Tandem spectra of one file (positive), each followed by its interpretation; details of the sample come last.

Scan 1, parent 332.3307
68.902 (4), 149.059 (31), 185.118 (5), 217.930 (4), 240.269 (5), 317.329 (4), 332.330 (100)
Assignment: Ion formula C23H42N+; adduct and structure open.

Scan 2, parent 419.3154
52.896 (17), 57.070 (34, C4H9+), 71.086 (56, C5H11+), 75.983 (19), 85.101 (32, C6H13+), 95.988 (24), 149.023 (100, C8H5O3+), 201.145 (25), 228.812 (24), 377.449 (27), 408.992 (23)
Assignment: Ion formula probably C26H43O4+. The call may need more than this one scan.

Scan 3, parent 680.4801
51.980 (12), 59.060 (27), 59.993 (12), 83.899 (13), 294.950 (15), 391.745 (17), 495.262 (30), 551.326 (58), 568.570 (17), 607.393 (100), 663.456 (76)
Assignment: Ion formula probably C42H67NO4P+. The call may need more than this one scan.

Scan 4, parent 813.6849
86.096 (1), 104.107 (2), 184.073 (100, C5H15NO4P+)
Assignment: C47H94N2O6P+; most likely C47H93N2O6P as [M+H]+. No structure assigned. Likely class: Sphingolipids.

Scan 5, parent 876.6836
65.021 (7), 184.073 (100, C5H15NO4P+), 366.730 (9), 521.034 (10)
Assignment: C52H95NO7P+; most likely C52H94NO7P as [M+H]+. No structure assigned. Likely class: Glycerophospholipids.

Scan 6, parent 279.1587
57.070 (22, C4H9+), 149.023 (100, C8H5O3+), 167.033 (3), 205.086 (2), 209.080 (1)
Assignment: Tentatively Dibutyl phthalate, CCCCOC(=O)c1ccccc1C(=O)OCCCC or a related isomer (C16H22O4, [M+H]+). Likely class: Benzene and substituted derivatives.
Candidates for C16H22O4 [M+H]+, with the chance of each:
  Dibutyl phthalate, CCCCOC(=O)c1ccccc1C(=O)OCCCC, p=0.52
  Diisobutyl phthalate, CC(C)COC(=O)c1ccccc1C(=O)OCC(C)C, p=0.12
  not listed, p=0.36

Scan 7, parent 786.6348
99.900 (4), 153.840 (4), 184.073 (100, C5H15NO4P+), 213.008 (4), 253.920 (4), 346.412 (4), 460.879 (5), 499.389 (5, C29H56O4P+)
Assignment: Ion formula probably C45H89NO7P+. Likely class: Glycerophospholipids.

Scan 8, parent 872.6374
128.145 (7), 184.073 (14, C5H15NO4P+), 226.824 (9), 687.626 (100, C45H83O4+)
Assignment: C48H91NO10P+; most likely C48H90NO10P as [M+H]+. No structure assigned. Likely class: Glycerophospholipids.

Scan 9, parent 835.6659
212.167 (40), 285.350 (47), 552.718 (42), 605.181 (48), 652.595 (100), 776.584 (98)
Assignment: Ion formula probably C47H93N2NaO6P+.

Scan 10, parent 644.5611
66.992 (31), 78.876 (30), 359.259 (45, C23H35O3+), 361.273 (68, C23H37O3+), 386.385 (38), 387.287 (100, C25H39O3+)
Assignment: Ion formula probably C41H74NO4+.

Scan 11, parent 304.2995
51.028 (6), 91.054 (8, C7H7+), 111.117 (38, C8H15+), 186.810 (7), 279.730 (7), 304.298 (100, C21H38N+ (precursor))
Assignment: Ion formula probably C21H38N+.

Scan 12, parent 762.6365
86.096 (1), 100.082 (1), 184.073 (100, C5H15NO4P+), 762.633 (7, C43H89NO7P+ (precursor))
Assignment: Likely the lipid PC O-35:0 (C43H88NO7P, [M+H]+).

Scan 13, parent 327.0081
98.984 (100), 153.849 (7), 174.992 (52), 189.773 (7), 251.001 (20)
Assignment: Ion formula probably C9H19Cl3O4P+.
Candidates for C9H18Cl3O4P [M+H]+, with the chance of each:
  Tris(2-chloropropyl) phosphate, CC(Cl)COP(=O)(OCC(C)Cl)OCC(C)Cl, p=0.39
  Tris(1-chloro-2-propyl)phosphate, CC(CCl)OP(=O)(OC(C)CCl)OC(C)CCl, p=0.17
  bis(1-chloropropan-2-yl) 2-chloropropyl phosphate, CC(Cl)COP(=O)(OC(C)CCl)OC(C)CCl, p=0.06
  1-chloropropan-2-yl bis(2-chloropropyl) phosphate, CC(Cl)COP(=O)(OCC(C)Cl)OC(C)CCl, p=0.04
  Tris(3-chloropropyl) phosphate, O=P(OCCCCl)(OCCCCl)OCCCCl, p=0.04
  not listed, p=0.30

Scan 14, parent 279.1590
57.070 (22, C4H9+), 149.023 (100, C8H5O3+), 167.033 (2), 191.069 (1), 205.086 (2), 209.080 (1), 223.096 (2)
Assignment: Tentatively Dibutyl phthalate, CCCCOC(=O)c1ccccc1C(=O)OCCCC or a related isomer (C16H22O4, [M+H]+). Likely class: Benzene and substituted derivatives.
Candidates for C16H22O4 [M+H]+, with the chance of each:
  Dibutyl phthalate, CCCCOC(=O)c1ccccc1C(=O)OCCCC, p=0.55
  Diisobutyl phthalate, CC(C)COC(=O)c1ccccc1C(=O)OCC(C)C, p=0.11
  not listed, p=0.34

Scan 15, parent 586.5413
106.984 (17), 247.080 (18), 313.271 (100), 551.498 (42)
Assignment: Ion formula C35H72NO5+; adduct and structure open.

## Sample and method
Organism: Homo sapiens
MS platform: Thermo Q Exactive Orbitrap
Sample: strain: CWR22res; extract: butanol-methanol 1:1; genotype: empty vector control; material: prostate cancer cells; chromatography: Reversed phase; Acquity CSH C18 (100 x 2.1mm, 1.7um); condition: CWR22res_EV
Title: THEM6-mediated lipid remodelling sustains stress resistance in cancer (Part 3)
